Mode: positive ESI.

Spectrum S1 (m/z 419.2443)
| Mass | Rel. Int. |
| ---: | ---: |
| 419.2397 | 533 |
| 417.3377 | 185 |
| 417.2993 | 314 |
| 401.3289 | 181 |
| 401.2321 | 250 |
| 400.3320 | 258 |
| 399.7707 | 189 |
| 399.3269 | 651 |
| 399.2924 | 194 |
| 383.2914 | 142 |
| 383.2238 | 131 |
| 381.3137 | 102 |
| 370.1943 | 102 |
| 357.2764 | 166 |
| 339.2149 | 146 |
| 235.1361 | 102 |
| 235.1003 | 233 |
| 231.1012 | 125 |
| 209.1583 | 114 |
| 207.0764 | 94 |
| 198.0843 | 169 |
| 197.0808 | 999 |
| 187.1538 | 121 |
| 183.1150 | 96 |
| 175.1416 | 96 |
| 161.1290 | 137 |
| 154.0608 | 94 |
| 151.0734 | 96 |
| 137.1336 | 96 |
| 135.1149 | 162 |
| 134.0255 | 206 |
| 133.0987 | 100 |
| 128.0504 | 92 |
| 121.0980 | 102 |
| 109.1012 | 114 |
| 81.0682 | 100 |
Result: Ion formula C24H35O6+; adduct and structure open. A better scan would help confirm this. Much of the strong signal is not assigned to this ion. Retention 8.1 min.

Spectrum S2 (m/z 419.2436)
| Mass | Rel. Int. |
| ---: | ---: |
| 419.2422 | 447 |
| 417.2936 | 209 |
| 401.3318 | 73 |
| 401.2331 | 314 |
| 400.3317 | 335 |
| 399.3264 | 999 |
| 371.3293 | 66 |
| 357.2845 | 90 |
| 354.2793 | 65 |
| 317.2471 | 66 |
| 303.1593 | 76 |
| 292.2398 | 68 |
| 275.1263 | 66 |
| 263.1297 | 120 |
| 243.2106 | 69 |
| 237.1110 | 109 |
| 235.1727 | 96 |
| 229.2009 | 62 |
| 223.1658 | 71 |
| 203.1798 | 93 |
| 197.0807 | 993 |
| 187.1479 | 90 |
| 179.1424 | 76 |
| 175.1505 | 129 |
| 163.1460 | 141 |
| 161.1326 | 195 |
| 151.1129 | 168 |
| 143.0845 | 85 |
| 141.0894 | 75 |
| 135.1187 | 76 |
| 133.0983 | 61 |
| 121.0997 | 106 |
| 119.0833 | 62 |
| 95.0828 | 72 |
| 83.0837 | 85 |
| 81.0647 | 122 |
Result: Ion formula probably C24H35O6+. Retention 8.1 min.

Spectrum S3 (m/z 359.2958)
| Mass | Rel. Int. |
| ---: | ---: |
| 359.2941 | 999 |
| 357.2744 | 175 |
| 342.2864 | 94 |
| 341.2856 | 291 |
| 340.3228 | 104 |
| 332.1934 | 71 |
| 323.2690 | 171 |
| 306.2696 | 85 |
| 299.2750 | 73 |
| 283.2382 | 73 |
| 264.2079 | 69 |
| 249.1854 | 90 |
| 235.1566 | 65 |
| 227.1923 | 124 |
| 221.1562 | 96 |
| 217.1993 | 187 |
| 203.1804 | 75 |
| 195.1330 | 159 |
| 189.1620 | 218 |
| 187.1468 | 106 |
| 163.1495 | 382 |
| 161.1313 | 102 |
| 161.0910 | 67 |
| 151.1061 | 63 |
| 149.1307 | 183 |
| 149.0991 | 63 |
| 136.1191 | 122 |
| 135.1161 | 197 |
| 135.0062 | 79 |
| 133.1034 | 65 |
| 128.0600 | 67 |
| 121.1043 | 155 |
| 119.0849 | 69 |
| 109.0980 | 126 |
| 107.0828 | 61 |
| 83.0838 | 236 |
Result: Ion formula probably C24H39O2+. Retention 8.1 min.

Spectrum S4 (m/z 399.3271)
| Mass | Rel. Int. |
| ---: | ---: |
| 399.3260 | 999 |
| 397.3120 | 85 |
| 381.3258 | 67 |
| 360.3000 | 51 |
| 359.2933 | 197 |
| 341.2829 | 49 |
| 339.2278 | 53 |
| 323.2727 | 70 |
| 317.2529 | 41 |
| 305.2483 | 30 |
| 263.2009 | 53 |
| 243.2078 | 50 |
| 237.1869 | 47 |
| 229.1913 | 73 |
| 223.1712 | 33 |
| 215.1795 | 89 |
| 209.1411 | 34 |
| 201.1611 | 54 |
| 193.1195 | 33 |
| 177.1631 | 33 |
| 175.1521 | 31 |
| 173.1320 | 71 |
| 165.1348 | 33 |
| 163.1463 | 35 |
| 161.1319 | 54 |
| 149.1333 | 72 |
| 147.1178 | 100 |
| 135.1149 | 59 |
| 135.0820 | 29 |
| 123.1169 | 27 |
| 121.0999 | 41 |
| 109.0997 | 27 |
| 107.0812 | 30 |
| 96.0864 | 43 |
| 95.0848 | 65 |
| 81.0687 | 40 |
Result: Ion formula probably C27H43O2+. Retention 8.1 min.

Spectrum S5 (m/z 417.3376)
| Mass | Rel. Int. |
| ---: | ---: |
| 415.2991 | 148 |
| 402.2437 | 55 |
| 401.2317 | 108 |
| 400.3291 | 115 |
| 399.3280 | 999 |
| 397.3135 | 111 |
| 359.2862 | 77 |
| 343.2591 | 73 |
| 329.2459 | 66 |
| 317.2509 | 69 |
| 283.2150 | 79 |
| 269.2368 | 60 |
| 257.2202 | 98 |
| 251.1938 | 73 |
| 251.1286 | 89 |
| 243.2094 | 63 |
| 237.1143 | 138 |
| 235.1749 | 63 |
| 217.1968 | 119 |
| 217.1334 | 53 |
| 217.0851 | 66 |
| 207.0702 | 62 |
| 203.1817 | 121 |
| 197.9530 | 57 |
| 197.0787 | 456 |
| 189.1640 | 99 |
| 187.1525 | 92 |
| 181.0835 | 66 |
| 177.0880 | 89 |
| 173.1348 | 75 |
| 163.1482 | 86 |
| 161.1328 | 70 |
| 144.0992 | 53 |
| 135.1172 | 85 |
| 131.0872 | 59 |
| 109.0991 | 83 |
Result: Ion formula C27H45O3+; adduct and structure open. A better scan would help confirm this. Retention 8.1 min.

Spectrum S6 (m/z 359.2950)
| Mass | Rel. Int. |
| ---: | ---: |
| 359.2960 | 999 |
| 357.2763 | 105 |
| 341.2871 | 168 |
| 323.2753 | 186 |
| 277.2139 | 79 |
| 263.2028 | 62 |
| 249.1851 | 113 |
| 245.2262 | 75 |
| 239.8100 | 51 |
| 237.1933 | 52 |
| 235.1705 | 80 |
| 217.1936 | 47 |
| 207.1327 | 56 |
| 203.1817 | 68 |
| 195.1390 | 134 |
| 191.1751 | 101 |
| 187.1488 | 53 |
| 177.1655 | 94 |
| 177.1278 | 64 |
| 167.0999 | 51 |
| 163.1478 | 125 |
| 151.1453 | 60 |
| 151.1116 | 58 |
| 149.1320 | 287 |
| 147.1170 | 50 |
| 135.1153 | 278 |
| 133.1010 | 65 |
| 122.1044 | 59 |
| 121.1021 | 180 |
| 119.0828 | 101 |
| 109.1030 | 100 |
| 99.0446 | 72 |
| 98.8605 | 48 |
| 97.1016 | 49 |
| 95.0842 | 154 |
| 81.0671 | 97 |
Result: Low-mass fragments fit 163.1478 C12H19+, 151.1116 C10H15O+, 149.1320 C11H17+, 147.1170 C11H15+, 133.1010 C10H13+, 97.1016 C7H13+. Retention 8.2 min.

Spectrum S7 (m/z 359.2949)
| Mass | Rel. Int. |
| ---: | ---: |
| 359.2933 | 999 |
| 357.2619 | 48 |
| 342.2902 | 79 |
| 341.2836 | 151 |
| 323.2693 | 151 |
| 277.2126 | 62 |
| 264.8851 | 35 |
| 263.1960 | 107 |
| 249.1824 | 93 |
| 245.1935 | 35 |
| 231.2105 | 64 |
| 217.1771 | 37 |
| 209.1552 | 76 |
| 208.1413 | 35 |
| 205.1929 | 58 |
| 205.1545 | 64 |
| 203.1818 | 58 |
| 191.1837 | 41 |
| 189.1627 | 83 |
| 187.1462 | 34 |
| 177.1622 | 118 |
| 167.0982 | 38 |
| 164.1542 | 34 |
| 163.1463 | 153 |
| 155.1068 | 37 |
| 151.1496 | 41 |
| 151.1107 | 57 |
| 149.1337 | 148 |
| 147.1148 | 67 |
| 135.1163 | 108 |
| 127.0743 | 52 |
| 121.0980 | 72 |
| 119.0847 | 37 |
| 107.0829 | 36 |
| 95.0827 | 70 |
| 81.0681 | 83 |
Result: Ion formula C24H39O2+; adduct and structure open. A better scan would help confirm this. Retention 8.2 min.

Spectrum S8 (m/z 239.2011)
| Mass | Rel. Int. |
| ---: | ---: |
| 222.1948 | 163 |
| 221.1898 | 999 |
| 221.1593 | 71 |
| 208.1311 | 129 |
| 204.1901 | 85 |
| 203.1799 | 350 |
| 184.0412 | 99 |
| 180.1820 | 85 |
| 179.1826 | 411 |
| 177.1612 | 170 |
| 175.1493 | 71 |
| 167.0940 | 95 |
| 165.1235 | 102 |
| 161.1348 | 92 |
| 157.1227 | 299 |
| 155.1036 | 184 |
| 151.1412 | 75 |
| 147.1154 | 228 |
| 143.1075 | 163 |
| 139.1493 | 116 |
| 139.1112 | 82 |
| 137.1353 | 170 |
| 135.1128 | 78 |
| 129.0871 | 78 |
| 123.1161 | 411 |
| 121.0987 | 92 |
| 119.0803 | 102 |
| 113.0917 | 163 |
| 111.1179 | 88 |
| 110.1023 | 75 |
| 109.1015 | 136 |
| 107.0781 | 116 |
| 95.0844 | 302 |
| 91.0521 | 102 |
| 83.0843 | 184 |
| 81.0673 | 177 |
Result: Ion formula C15H27O2+; adduct and structure open. A better scan would help confirm this. Retention 8.2 min.

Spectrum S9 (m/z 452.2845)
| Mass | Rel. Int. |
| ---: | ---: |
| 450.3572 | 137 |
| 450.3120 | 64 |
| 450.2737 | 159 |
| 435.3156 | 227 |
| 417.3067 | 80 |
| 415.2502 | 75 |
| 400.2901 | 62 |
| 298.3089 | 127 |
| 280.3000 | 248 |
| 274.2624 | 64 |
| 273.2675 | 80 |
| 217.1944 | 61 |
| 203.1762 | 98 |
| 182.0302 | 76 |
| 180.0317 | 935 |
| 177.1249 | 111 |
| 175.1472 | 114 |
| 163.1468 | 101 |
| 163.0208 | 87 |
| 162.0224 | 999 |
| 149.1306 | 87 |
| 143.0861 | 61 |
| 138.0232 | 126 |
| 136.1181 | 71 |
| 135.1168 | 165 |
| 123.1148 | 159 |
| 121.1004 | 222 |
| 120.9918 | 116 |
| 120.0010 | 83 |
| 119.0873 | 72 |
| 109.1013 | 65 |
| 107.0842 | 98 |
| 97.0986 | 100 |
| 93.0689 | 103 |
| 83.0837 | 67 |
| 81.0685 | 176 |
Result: Ion formula probably C25H42NO4S+. A better scan would help confirm this. Retention 8.2 min.

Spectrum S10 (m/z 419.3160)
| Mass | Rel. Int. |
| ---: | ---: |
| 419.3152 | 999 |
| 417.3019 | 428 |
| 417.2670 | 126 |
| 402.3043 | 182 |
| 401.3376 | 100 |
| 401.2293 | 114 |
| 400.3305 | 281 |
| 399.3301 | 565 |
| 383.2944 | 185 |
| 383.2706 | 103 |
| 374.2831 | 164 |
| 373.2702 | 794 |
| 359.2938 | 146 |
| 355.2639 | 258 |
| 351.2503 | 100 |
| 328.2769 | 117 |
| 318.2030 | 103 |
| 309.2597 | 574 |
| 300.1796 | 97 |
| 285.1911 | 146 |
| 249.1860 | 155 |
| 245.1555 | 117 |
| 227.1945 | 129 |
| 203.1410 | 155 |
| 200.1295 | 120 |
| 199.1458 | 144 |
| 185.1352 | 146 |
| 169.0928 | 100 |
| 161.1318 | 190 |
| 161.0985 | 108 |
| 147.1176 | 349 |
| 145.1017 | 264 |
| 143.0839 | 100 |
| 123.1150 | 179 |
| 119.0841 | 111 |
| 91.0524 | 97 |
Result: Ion formula probably C26H43O4+. Retention 8.2 min.

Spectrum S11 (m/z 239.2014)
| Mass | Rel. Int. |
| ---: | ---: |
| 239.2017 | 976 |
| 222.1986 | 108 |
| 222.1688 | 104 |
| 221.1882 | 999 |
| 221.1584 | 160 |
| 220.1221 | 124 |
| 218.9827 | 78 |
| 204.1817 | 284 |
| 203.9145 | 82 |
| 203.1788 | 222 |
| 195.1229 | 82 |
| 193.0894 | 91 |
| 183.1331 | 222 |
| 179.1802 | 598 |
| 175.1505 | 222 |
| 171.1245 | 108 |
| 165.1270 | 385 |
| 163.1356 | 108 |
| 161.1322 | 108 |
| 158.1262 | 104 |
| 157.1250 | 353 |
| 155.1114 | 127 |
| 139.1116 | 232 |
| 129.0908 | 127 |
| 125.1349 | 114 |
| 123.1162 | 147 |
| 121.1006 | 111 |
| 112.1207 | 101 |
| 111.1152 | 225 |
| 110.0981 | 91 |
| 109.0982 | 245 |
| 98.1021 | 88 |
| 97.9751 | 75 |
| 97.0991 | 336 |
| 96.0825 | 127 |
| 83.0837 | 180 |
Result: Neutral losses: 2 H2O to 203.1788, C2H4O2 to 179.1802. Low-mass fragments fit 165.1270 C11H17O+, 139.1116 C9H15O+, 129.0908 C7H13O2+, 123.1162 C9H15+, 121.1006 C9H13+. Retention 8.2 min.

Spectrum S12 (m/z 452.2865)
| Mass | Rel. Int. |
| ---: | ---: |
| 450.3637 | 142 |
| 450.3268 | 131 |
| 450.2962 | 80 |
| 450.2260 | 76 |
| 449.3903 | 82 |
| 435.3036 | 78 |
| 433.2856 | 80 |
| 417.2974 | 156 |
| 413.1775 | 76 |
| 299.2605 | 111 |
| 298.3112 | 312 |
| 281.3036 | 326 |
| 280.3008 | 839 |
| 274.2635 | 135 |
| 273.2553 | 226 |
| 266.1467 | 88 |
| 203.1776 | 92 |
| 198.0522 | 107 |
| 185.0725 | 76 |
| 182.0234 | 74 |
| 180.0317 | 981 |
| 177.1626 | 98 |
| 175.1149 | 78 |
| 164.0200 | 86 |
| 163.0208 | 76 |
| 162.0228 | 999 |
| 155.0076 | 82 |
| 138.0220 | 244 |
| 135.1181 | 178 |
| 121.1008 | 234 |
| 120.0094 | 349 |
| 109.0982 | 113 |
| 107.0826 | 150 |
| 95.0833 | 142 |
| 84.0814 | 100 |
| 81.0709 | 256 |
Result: Low-mass fragments fit 121.1008 C9H13+. Retention 8.2 min.

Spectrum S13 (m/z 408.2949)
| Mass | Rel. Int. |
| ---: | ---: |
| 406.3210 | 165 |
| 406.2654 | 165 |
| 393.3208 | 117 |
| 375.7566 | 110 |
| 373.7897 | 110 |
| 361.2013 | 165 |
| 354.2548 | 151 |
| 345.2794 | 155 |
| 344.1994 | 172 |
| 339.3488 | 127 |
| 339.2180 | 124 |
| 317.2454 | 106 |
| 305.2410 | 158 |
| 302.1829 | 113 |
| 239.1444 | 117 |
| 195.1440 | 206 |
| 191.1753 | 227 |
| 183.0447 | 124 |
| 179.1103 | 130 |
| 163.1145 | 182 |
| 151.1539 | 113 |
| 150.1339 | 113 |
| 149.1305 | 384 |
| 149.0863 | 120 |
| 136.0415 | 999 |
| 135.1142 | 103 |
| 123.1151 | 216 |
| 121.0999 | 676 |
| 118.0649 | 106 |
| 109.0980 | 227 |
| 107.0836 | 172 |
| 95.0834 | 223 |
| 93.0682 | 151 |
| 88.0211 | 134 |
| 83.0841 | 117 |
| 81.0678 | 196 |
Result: Low-mass fragments fit 121.0999 C9H13+, 118.0649 C8H8N+. Retention 8.2 min.

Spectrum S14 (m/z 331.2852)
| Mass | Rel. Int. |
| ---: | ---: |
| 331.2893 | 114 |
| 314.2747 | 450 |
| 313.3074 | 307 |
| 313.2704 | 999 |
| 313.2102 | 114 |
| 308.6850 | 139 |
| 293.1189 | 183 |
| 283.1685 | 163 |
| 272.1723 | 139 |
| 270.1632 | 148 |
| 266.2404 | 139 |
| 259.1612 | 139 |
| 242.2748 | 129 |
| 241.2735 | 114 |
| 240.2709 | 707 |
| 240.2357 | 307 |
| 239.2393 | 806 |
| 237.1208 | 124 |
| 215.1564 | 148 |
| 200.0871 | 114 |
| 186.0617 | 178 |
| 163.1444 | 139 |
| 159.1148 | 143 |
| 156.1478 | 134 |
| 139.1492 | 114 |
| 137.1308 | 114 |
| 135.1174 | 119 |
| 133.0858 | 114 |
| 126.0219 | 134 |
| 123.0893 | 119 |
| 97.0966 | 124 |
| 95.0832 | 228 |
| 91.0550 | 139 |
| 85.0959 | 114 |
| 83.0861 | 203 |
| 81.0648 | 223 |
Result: Ion formula probably C19H39O4+. Much of the strong signal is not assigned to this ion. Retention 8.2 min.

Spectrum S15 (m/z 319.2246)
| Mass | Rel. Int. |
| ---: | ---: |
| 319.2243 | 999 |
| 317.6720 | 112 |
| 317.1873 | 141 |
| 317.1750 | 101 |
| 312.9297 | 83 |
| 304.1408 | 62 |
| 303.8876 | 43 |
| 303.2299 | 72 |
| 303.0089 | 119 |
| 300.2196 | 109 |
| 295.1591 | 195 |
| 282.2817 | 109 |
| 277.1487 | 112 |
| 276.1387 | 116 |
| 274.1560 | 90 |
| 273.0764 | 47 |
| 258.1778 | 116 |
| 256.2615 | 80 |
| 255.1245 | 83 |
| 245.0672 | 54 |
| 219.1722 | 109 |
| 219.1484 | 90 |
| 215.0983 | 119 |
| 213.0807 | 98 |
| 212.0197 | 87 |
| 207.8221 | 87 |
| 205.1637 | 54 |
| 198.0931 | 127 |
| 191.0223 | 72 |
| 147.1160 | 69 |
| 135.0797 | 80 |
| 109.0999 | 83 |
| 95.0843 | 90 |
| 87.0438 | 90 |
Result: Ion formula C18H32NaO3+; adduct and structure open. This ion alone may not settle the call. Retention 8.3 min.

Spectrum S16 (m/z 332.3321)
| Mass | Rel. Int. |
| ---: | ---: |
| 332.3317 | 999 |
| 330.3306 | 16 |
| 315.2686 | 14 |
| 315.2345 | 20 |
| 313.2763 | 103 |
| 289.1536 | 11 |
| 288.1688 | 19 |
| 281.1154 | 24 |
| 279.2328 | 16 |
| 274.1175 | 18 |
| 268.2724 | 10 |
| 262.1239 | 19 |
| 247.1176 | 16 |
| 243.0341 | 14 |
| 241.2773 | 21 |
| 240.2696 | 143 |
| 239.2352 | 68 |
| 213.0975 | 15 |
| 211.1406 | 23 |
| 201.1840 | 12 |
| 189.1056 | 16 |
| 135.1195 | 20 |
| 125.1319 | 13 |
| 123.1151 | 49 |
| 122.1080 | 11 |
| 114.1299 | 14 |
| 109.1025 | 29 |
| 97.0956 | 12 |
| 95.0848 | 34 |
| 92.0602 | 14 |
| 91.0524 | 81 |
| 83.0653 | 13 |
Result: Ion formula probably C23H42N+. Retention 8.3 min.

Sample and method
Organism or sample type: Mus musculus
Instrument: maXis
Preparation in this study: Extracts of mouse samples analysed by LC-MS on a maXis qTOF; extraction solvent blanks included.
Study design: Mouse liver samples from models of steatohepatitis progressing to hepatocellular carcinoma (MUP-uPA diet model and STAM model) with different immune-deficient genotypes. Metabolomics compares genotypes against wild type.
Sample metadata: model: MUP-uPA; genotype: Iga knockout
Data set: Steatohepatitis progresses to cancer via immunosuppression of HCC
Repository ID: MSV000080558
